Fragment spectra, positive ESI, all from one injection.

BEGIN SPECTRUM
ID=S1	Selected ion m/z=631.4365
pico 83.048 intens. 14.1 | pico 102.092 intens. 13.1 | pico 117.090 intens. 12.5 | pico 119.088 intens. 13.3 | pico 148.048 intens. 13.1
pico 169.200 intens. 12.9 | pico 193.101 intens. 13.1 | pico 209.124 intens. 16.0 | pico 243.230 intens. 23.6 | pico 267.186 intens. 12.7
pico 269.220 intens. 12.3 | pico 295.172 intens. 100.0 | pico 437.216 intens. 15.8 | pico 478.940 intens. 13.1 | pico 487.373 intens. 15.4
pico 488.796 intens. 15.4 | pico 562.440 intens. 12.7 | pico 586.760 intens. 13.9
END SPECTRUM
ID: Unassigned. tR 13.1 min.

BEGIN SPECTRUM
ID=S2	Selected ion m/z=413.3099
pico 109.101 intens. 100.0 = C8H13+ | pico 110.106 intens. 10.6 | pico 149.134 intens. 6.5 = C11H17+ | pico 153.054 intens. 3.4 | pico 219.176 intens. 74.4 = C15H23O+
pico 220.177 intens. 9.5
END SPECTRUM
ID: Tentative composition C27H41O3+. Estimated probability 0.85. tR 13.6 min.
Chance of each structure for C27H40O3 [M+H]+: 0.08 CCCCC=CC(C)=CC=CC(=O)OC1CCC2CC(=O)C(=C(C)C)CC2(C)C1C (in silico) | 0.06 CC=CCCC=CCCC=CC(=O)OC(=O)C=C(C)CCC=C(C)CCC=C(C)C | 0.86 other

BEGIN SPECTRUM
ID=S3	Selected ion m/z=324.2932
pico 79.056 intens. 23.8 | pico 81.070 intens. 53.5 = C6H9+ | pico 83.084 intens. 16.2 = C6H11+ | pico 95.085 intens. 92.2 = C7H11+ | pico 109.100 intens. 73.9 = C8H13+
pico 123.115 intens. 69.3 = C9H15+ | pico 135.117 intens. 20.7 = C10H15+ | pico 151.146 intens. 18.2 = C11H19+ | pico 161.130 intens. 17.5 | pico 163.147 intens. 27.6 = C12H19+
pico 173.134 intens. 19.4 = C13H17+ | pico 201.164 intens. 27.5 | pico 243.216 intens. 35.8 | pico 251.203 intens. 17.4 = C16H27O2+ (C4H11N lost) | pico 261.231 intens. 25.5
pico 307.215 intens. 23.5 | pico 307.264 intens. 100.0 = C20H35O2+ (NH3 lost) | pico 308.266 intens. 44.4
END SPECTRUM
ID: Tentative composition C20H38NO2+. A better scan would help confirm this. Estimated probability 0.85. tR 13.6 min.

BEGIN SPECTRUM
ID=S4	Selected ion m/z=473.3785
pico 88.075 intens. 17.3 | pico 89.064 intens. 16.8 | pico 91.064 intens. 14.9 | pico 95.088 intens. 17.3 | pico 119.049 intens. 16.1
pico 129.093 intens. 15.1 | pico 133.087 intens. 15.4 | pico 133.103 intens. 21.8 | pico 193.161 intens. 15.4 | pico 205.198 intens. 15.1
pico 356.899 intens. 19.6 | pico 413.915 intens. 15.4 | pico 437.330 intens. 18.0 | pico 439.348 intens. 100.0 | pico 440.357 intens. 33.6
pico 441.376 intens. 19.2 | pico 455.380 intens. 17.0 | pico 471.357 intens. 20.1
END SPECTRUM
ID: By mass alone: 88.075 C4H10NO+. tR 13.9 min.

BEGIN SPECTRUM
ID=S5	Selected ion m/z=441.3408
pico 81.070 intens. 15.2 = C6H9+ | pico 95.085 intens. 16.3 = C7H11+ | pico 109.101 intens. 19.3 = C8H13+ | pico 121.102 intens. 13.3 = C9H13+ | pico 123.117 intens. 16.1 = C9H15+
pico 135.117 intens. 14.9 = C10H15+ | pico 137.133 intens. 20.8 = C10H17+ | pico 149.132 intens. 28.0 = C11H17+ | pico 165.092 intens. 100.0 = C10H13O2+ | pico 166.096 intens. 14.6
pico 191.181 intens. 26.2 = C14H23+ | pico 205.123 intens. 29.4 = C13H17O2+ | pico 231.137 intens. 24.5 = C15H19O2+ | pico 273.184 intens. 11.3 = C18H25O2+ | pico 341.247 intens. 15.5 = C23H33O2+
pico 423.327 intens. 67.6 = C29H43O2+ (H2O lost) | pico 424.330 intens. 24.8 | pico 425.378 intens. 22.2
END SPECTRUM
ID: C29H45O3+; most likely C29H44O3 as [M+H]+. No structure assigned. Class: Prenol lipids. Estimated probability 0.77. tR 14.1 min.
Chance of each structure for C29H44O3 [M+H]+: 0.18 Vatiquinone, CC(C)=CCCC(C)=CCCC(C)=CCCC(C)(O)CCC1=C(C)C(=O)C(C)=C(C)C1=O | 0.06 13'-hydroxy-alpha-tocotrienol, CC(=CCCC(C)=CCCC(C)=CCCC1(C)CCc2c(C)c(O)c(C)c(C)c2O1)CO | 0.76 other

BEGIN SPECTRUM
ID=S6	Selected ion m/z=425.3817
pico 81.070 intens. 32.1 = C6H9+ | pico 95.085 intens. 22.0 = C7H11+ | pico 109.101 intens. 39.3 = C8H13+ | pico 123.117 intens. 19.2 = C9H15+ | pico 135.117 intens. 20.3 = C10H15+
pico 137.132 intens. 21.8 = C10H17+ | pico 149.133 intens. 28.1 = C11H17+ | pico 163.149 intens. 13.3 = C12H19+ | pico 165.092 intens. 88.7 | pico 189.166 intens. 21.8 = C14H21+
pico 191.181 intens. 24.6 = C14H23+ | pico 203.181 intens. 21.6 = C15H23+ | pico 205.123 intens. 23.5 | pico 217.195 intens. 22.0 = C16H25+ | pico 407.365 intens. 21.1 = C30H47+ (H2O lost)
pico 423.249 intens. 51.3 | pico 423.322 intens. 16.8 | pico 425.378 intens. 100.0 = C30H49O+ precursor
END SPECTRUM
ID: Tentative composition C30H49O+. Estimated probability 0.85. tR 14.3 min.

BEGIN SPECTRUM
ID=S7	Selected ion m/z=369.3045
pico 71.085 intens. 3.6 | pico 99.043 intens. 17.3 = C5H7O2+ | pico 127.039 intens. 100.0 = C6H7O3+ | pico 128.045 intens. 4.3 | pico 145.051 intens. 22.7 = C6H9O4+
pico 257.175 intens. 5.6 = C14H25O4+
END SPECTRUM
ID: C22H41O4+; most likely C22H40O4 as [M+H]+. No structure assigned. Estimated probability 0.74. tR 14.7 min.

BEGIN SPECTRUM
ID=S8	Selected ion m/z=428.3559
pico 81.070 intens. 4.8 = C6H9+ | pico 95.086 intens. 4.5 = C7H11+ | pico 109.100 intens. 6.0 = C8H13+ | pico 123.118 intens. 5.3 = C9H15+ | pico 137.134 intens. 10.6 = C10H17+
pico 149.134 intens. 8.4 = C11H17+ | pico 151.076 intens. 100.0 = C9H11O2+ | pico 152.079 intens. 10.1 | pico 163.150 intens. 10.9 | pico 165.092 intens. 5.7 = C10H13O2+
pico 191.107 intens. 42.7 = C12H15O2+ | pico 191.180 intens. 12.2 = C14H23+ | pico 205.125 intens. 7.5 | pico 205.197 intens. 6.9 = C15H25+ | pico 219.139 intens. 12.7 = C14H19O2+
pico 247.243 intens. 5.1 = C18H31+ | pico 411.325 intens. 17.5 = C28H43O2+ (NH3 lost) | pico 412.327 intens. 7.4
END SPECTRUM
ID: Likely gamma-Tocotrienol, CC(C)=CCCC(C)=CCCC(C)=CCCC1(C)CCc2cc(O)c(C)c(C)c2O1 or a close isomer (C28H42O2, [M+NH4]+). Estimated probability 0.78. tR 14.9 min.
Chance of each structure for C28H42O2 [M+NH4]+: 0.17 gamma-Tocotrienol, CC(C)=CCCC(C)=CCCC(C)=CCCC1(C)CCc2cc(O)c(C)c(C)c2O1 | 0.17 beta-Tocotrienol, CC(C)=CCCC(C)=CCCC(C)=CCCC1(C)CCc2c(C)c(O)cc(C)c2O1 | 0.04 CC(C)=CCCC(C)=CCCC(C)=CCCC1(C)CCc2c(cc(C)c(O)c2C)O1 | 0.03 COc1ccc2c(c1C)CCC(C)(CCC=C(C)CCC=C(C)CCC=C(C)C)O2 | 0.59 other

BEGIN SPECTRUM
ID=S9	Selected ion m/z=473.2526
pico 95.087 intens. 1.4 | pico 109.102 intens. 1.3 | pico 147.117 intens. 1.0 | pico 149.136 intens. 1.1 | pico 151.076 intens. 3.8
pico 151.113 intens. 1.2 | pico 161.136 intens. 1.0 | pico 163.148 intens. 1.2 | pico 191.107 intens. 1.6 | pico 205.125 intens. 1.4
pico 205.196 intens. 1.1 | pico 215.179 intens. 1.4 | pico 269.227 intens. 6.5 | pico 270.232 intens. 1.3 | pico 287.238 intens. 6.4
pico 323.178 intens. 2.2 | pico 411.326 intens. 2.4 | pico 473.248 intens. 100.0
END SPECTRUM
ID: By mass alone: 163.148 C12H19+, 151.113 C10H15O+, 109.102 C8H13+, 95.087 C7H11+. tR 15.0 min.

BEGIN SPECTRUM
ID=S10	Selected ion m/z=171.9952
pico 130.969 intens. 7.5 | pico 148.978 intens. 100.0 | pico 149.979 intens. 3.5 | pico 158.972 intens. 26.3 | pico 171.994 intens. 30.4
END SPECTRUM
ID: Likely inorganic or metal-containing ion. Estimated probability 0.80. tR 15.2 min.

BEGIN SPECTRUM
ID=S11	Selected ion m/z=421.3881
pico 121.100 intens. 9.3 = C9H13+ | pico 123.116 intens. 9.1 = C9H15+ | pico 135.118 intens. 8.4 = C10H15+ | pico 147.117 intens. 7.8 = C11H15+ | pico 149.024 intens. 9.1
pico 149.134 intens. 8.1 = C11H17+ | pico 161.134 intens. 8.4 = C12H17+ | pico 163.149 intens. 10.3 = C12H19+ | pico 177.055 intens. 38.6 | pico 195.067 intens. 26.4
pico 196.073 intens. 7.2 | pico 203.181 intens. 9.2 = C15H23+ | pico 215.180 intens. 7.0 = C16H23+ | pico 217.198 intens. 12.1 | pico 231.213 intens. 10.2 = C17H27+
pico 245.227 intens. 11.6 = C18H29+ | pico 297.261 intens. 9.1 | pico 421.383 intens. 100.0 = C31H49+ precursor
END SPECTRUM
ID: Ion formula C31H49+; adduct and structure open. Estimated probability 0.93. tR 15.6 min.

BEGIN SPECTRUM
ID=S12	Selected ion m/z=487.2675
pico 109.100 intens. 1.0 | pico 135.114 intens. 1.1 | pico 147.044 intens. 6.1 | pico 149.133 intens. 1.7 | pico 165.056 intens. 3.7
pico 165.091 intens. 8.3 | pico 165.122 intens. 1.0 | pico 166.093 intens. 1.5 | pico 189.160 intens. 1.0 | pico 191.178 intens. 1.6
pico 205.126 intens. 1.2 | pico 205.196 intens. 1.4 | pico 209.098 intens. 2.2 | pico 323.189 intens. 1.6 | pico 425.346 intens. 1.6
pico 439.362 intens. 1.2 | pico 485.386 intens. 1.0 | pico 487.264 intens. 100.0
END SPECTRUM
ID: By mass alone: 149.133 C11H17+. tR 15.7 min.

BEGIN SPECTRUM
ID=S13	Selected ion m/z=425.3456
pico 149.132 intens. 4.1 = C11H17+ | pico 163.149 intens. 7.6 = C12H19+ | pico 165.092 intens. 100.0 = C10H13O2+ | pico 166.095 intens. 10.4 | pico 179.108 intens. 3.9
pico 191.180 intens. 3.6 | pico 205.123 intens. 13.4 = C13H17O2+ | pico 205.197 intens. 4.0 | pico 247.242 intens. 3.5 | pico 425.340 intens. 31.3 = C29H45O2+ precursor
END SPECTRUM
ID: Tentatively alpha-Tocotrienol, CC(C)=CCCC(C)=CCCC(C)=CCCC1(C)CCc2c(C)c(O)c(C)c(C)c2O1 or a related isomer (C29H44O2, [M+H]+). Class: Prenol lipids. Estimated probability 0.53. tR 15.7 min.
Chance of each structure for C29H44O2 [M+H]+: 0.29 alpha-Tocotrienol, CC(C)=CCCC(C)=CCCC(C)=CCCC1(C)CCc2c(C)c(O)c(C)c(C)c2O1 | 0.08 C=C(CCC=C(C)CCC=C(C)CCC=C(C)C)CCc1c(C)c(O)c(C)c(C)c1O | 0.04 COc1cc2c(c(C)c1C)OC(C)(CCC=C(C)CCC=C(C)CCC=C(C)C)CC2 | 0.59 other

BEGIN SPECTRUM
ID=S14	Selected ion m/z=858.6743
pico 660.591 intens. 16.4 = C42H78NO4+ | pico 661.596 intens. 7.8 | pico 678.602 intens. 100.0 = C42H80NO5+ | pico 679.606 intens. 47.4 | pico 680.608 intens. 10.6
pico 696.608 intens. 3.8 | pico 840.653 intens. 12.1 = C48H90NO10+ (H2O lost) | pico 841.658 intens. 6.5
END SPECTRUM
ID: Probably HexCer 42:2;O5, C48H91NO11, as [M+H]+. Estimated probability 0.88. tR 15.9 min.

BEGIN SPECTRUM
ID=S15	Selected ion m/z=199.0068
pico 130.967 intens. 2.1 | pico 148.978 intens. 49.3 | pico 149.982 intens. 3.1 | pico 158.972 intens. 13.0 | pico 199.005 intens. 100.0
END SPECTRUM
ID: Likely inorganic or metal-containing ion. Estimated probability 0.80. tR 15.9 min.

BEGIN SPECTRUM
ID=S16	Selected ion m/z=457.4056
pico 95.083 intens. 20.6 | pico 97.102 intens. 11.7 = C7H13+ | pico 111.116 intens. 17.7 = C8H15+ | pico 125.133 intens. 17.4 = C9H17+ | pico 135.114 intens. 11.2 = C5H15N2O2+
pico 149.132 intens. 15.6 = C11H17+ | pico 153.093 intens. 10.4 | pico 167.178 intens. 11.9 = C12H23+ | pico 177.166 intens. 19.5 | pico 181.124 intens. 14.2 = C11H17O2+
pico 191.181 intens. 40.6 = C14H23+ | pico 205.196 intens. 11.7 = C15H25+ | pico 397.337 intens. 10.5 = C23H45N2O3+ (C3H8O lost) | pico 399.346 intens. 100.0 = C24H47O4+ (C2H6N2 lost) | pico 400.358 intens. 17.5
pico 423.370 intens. 18.6 | pico 441.369 intens. 20.6 = C25H49N2O4+ (CH4 lost) | pico 455.391 intens. 16.8
END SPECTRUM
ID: Tentative composition C26H53N2O4+. This ion alone may not settle the call. Estimated probability 0.65. tR 16.0 min.

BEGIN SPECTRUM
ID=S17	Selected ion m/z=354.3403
pico 95.087 intens. 38.2 = C7H11+ | pico 97.099 intens. 34.6 | pico 97.114 intens. 9.4 | pico 109.100 intens. 100.0 = C8H13+ | pico 111.118 intens. 47.2 = C8H15+
pico 123.116 intens. 31.8 = C9H15+ | pico 125.134 intens. 12.4 = C9H17+ | pico 137.133 intens. 45.7 = C10H17+ | pico 151.149 intens. 16.3 = C11H19+ | pico 165.164 intens. 42.6 = C12H21+
pico 166.101 intens. 9.4 | pico 179.184 intens. 9.9 | pico 221.239 intens. 11.3 | pico 277.289 intens. 45.4 = C20H37+ (C2H7NO2 lost) | pico 280.821 intens. 10.0
pico 330.836 intens. 16.7 | pico 338.342 intens. 74.0 | pico 339.353 intens. 10.7
END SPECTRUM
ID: C22H44NO2+; most likely C22H40O2 as [M+NH4]+. No structure assigned. A better scan would help confirm this. Estimated probability 0.83. tR 16.1 min.

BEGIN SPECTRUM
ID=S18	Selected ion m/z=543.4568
pico 95.085 intens. 19.3 = C7H11+ | pico 119.087 intens. 10.1 = C9H11+ | pico 123.115 intens. 7.9 = C9H15+ | pico 145.032 intens. 10.4 | pico 177.055 intens. 100.0 = C10H9O3+
pico 177.116 intens. 14.0 | pico 193.161 intens. 8.1 | pico 195.063 intens. 41.1 | pico 203.181 intens. 15.5 = C15H23+ | pico 205.198 intens. 7.9
pico 217.196 intens. 14.1 = C16H25+ | pico 329.283 intens. 9.9 | pico 411.325 intens. 16.9 = C28H43O2+ | pico 423.372 intens. 9.5 = C29H47N2+ | pico 433.297 intens. 10.6
pico 434.305 intens. 12.1 | pico 485.405 intens. 12.3 = C31H53N2O2+ (C3H6O lost) | pico 541.427 intens. 13.9
END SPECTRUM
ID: Tentative composition C34H59N2O3+. This ion alone may not settle the call. Estimated probability 0.50. tR 16.2 min.

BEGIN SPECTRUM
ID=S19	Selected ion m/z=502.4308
pico 95.085 intens. 35.1 = C7H11+ | pico 109.101 intens. 52.3 = C8H13+ | pico 121.101 intens. 21.5 = C9H13+ | pico 123.116 intens. 34.6 = C9H15+ | pico 135.117 intens. 30.5 = C10H15+
pico 137.133 intens. 82.5 = C10H17+ | pico 149.135 intens. 40.5 | pico 151.147 intens. 57.4 = C11H19+ | pico 159.118 intens. 27.1 = C12H15+ | pico 163.146 intens. 21.2 = C12H19+
pico 173.132 intens. 26.1 = C13H17+ | pico 175.151 intens. 31.9 | pico 191.144 intens. 42.0 = C13H19O+ | pico 193.160 intens. 58.9 = C13H21O+ | pico 257.226 intens. 27.5 = C19H29+
pico 425.377 intens. 100.0 = C30H49O+ (C2H7NO2 lost) | pico 426.379 intens. 33.1 | pico 467.387 intens. 29.7 = C32H51O2+ (H2O + NH3 lost)
END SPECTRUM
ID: C32H56NO3+; most likely C32H52O3 as [M+NH4]+. No structure assigned. A better scan would help confirm this. Estimated probability 0.89. tR 16.2 min.

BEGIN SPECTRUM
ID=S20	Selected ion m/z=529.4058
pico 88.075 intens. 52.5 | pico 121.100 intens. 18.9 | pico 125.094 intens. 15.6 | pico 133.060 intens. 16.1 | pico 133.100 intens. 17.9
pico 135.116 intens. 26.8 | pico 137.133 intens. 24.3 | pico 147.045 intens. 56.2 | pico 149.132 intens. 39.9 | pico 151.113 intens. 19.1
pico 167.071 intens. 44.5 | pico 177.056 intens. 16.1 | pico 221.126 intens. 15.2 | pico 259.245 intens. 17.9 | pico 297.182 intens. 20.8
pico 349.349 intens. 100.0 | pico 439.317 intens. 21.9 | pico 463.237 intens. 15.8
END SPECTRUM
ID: By mass alone: 151.113 C10H15O+, 137.133 C10H17+, 88.075 C4H10NO+. tR 16.2 min.

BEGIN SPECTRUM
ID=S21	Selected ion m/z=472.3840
pico 109.101 intens. 3.1 | pico 165.091 intens. 21.1 = C10H13O2+ | pico 175.076 intens. 4.7 = C11H11O2+ | pico 205.123 intens. 6.1 = C13H17O2+ | pico 217.123 intens. 11.6 = C14H17O2+
pico 219.139 intens. 3.0 | pico 287.197 intens. 3.6 | pico 423.327 intens. 100.0 = C29H43O2+ (CH7NO lost) | pico 424.331 intens. 33.3 | pico 425.332 intens. 4.2
END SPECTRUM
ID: Tentatively COCc1c(O)c(C)c(C)c2c1CCC(C)(CCC=C(C)CCC=C(C)CCC=C(C)C)O2 or a related isomer (C30H46O3, [M+NH4]+). Estimated probability 0.51. tR 16.2 min.
Chance of each structure for C30H46O3 [M+NH4]+: 0.12 COCc1c(O)c(C)c(C)c2c1CCC(C)(CCC=C(C)CCC=C(C)CCC=C(C)C)O2 | 0.88 other

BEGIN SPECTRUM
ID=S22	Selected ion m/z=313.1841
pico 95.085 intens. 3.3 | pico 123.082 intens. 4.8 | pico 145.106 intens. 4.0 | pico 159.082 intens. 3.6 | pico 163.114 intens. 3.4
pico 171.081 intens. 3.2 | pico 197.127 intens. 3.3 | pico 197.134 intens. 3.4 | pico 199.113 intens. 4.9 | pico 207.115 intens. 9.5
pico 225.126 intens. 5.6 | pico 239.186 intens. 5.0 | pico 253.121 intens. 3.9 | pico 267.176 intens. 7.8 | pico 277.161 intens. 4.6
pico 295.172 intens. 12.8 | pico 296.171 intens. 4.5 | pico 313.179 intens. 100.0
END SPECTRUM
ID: Losses from the precursor: H2O to 295.172, 2 H2O to 277.161, CH2O2 to 267.176. tR 16.2 min.

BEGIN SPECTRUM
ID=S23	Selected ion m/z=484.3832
pico 137.133 intens. 7.7 = C10H17+ | pico 149.133 intens. 4.4 = C11H17+ | pico 163.150 intens. 4.8 | pico 165.094 intens. 3.2 | pico 191.180 intens. 7.4 = C14H23+
pico 205.196 intens. 5.0 = C15H25+ | pico 207.103 intens. 100.0 = C12H15O3+ | pico 208.107 intens. 11.5 | pico 247.133 intens. 11.6 = C15H19O3+ | pico 275.161 intens. 6.5 = C17H23O3+
pico 467.353 intens. 15.1 = C31H47O3+ (NH3 lost) | pico 468.354 intens. 7.2 | pico 484.386 intens. 10.0
END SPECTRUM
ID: Tentatively CC(=O)Oc1c(C)c(C)c2c(c1C)CCC(C)(CCC=C(C)CCC=C(C)CCC=C(C)C)O2 or a related isomer (C31H46O3, [M+NH4]+). Estimated probability 0.52. tR 16.7 min.
Chance of each structure for C31H46O3 [M+NH4]+: 0.48 CC(=O)Oc1c(C)c(C)c2c(c1C)CCC(C)(CCC=C(C)CCC=C(C)CCC=C(C)C)O2 | 0.05 CC(=O)Oc1c(C)c(C)c(O)c(CC=C(C)CCC=C(C)CCC=C(C)CCC=C(C)C)c1C | 0.03 CC(C)=CCCC(C)=CCCC(C)=CCCC1(C)CCc2cc(OC(=O)C(C)C)cc(C)c2O1 | 0.44 other

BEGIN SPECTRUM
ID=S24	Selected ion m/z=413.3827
pico 95.085 intens. 21.6 = C7H11+ | pico 109.101 intens. 26.9 = C8H13+ | pico 123.116 intens. 26.0 = C9H15+ | pico 135.117 intens. 22.4 = C10H15+ | pico 137.133 intens. 13.7 = C10H17+
pico 149.133 intens. 29.0 = C11H17+ | pico 163.149 intens. 74.7 = C12H19+ | pico 175.149 intens. 12.4 = C13H19+ | pico 177.166 intens. 21.2 | pico 189.164 intens. 15.7 = C14H21+
pico 191.180 intens. 11.8 = C14H23+ | pico 203.180 intens. 10.9 = C15H23+ | pico 205.196 intens. 14.8 = C15H25+ | pico 219.212 intens. 36.1 = C16H27+ | pico 233.229 intens. 13.1
pico 271.243 intens. 21.8 = C20H31+ | pico 395.369 intens. 30.4 = C29H47+ (H2O lost) | pico 413.378 intens. 100.0 = C29H49O+ precursor
END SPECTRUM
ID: C29H49O+; most likely C29H48O as [M+H]+. No structure assigned. Estimated probability 0.74. tR 17.0 min.

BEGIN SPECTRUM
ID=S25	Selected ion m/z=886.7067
pico 280.265 intens. 4.1 = C18H34NO+ | pico 409.369 intens. 37.5 = C26H49O3+ | pico 410.374 intens. 9.3 | pico 582.509 intens. 5.6 = C35H68NO5+ | pico 688.618 intens. 7.6 = C44H82NO4+
pico 706.635 intens. 69.1 = C44H84NO5+ | pico 707.638 intens. 27.6 | pico 708.639 intens. 5.2 | pico 724.645 intens. 100.0 = C44H86NO6+ | pico 725.648 intens. 48.3
pico 726.646 intens. 8.6 = C47H84NO4+ | pico 850.674 intens. 5.0 = C50H92NO9+ (2 H2O lost) | pico 851.681 intens. 4.3 | pico 868.681 intens. 5.9 = C50H94NO10+ (H2O lost) | pico 886.697 intens. 29.6 = C50H96NO11+ precursor
END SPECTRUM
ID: Tentative composition C50H96NO11+. A better scan would help confirm this. Estimated probability 0.51. tR 17.0 min.

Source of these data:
MS platform: Maxis II q-TOF
Preparation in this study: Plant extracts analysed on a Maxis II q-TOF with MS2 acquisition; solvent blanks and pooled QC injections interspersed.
Sample metadata: run type: pooled QC
Data set: Various plant parts
Keywords: Euphorbia, LC-MS
